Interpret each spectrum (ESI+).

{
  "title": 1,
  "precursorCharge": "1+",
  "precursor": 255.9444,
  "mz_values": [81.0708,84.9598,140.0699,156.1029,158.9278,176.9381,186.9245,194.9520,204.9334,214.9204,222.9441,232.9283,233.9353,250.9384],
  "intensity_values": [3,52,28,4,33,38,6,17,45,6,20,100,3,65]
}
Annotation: Reads as inorganic or metal-containing ion. Confidence 0.80. Eluted at 3.5 min.

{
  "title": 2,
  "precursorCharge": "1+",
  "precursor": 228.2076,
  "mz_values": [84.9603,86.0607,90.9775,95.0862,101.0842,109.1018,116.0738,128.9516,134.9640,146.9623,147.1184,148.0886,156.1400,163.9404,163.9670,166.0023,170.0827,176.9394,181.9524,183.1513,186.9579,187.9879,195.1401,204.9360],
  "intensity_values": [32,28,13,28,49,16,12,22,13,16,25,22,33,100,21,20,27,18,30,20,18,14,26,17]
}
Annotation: Tentative composition C12H26N3O+. The call may need more than this one scan. Eluted at 3.5 min.

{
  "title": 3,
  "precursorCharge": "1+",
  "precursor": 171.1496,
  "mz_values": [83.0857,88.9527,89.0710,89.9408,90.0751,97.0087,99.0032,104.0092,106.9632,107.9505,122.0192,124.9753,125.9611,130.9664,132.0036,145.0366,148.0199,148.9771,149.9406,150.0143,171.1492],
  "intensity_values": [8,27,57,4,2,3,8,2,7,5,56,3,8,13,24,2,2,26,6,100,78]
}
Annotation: Tentative composition C9H19N2O+. The call may need more than this one scan. Much of the strong signal is not assigned to this ion. Eluted at 3.5 min.

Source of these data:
Sample origin: Zea mays
MS platform: Q-Exactive
Preparation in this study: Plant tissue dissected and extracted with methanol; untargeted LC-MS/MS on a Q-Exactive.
Extract: methanol
Material: corn plant tissue
Treatment: untreated control
Data set: Corn-Bacillus Interaction V
Accession: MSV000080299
